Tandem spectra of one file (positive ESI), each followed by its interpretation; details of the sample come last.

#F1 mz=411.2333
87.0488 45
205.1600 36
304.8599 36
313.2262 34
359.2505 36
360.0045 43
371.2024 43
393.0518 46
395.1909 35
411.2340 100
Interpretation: Best ion formula, uncertain: C20H36NaO7+. This ion alone may not settle the call. Much of the strong signal is not assigned to this ion. It comes off at 344 s.

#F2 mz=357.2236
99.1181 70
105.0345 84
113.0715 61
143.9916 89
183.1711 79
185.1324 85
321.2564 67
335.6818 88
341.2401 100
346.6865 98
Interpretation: Small ions: 113.0715 C5H9N2O+, 99.1181 C7H15+. It comes off at 305 s.

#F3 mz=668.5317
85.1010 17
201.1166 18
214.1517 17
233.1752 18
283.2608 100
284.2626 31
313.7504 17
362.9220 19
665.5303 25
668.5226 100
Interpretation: Small ions: 85.1010 C6H13+. It comes off at 588 s.

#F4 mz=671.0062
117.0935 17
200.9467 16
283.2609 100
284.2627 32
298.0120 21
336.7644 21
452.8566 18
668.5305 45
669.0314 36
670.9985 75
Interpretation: Unassigned. It comes off at 588 s.

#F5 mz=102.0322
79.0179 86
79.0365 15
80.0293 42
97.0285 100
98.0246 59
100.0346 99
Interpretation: Unassigned. It comes off at 222 s.

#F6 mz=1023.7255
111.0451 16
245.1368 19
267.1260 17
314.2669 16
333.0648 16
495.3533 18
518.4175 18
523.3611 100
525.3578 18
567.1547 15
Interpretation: Best ion formula, uncertain: C56H104NaO14+. This ion alone may not settle the call. Much of the strong signal is not assigned to this ion. It comes off at 485 s.

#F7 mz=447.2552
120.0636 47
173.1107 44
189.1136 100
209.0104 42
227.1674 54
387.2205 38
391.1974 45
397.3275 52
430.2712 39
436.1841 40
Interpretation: No confident match or formula. It comes off at 283 s.

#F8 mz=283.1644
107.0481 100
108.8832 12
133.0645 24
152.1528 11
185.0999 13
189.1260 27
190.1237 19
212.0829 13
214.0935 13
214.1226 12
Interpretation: Candidate ion formulas, none certain: C14H23N2O4+, score 0.22. It comes off at 222 s.

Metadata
Source: Homo sapiens
Acquired on: maXis
Run details: method: C18 positive ESI, maXis Q-TOF; clinical group: healthy; material: skin swab, Foot; time: week 8.5; treatment: personal products resumed
Dataset: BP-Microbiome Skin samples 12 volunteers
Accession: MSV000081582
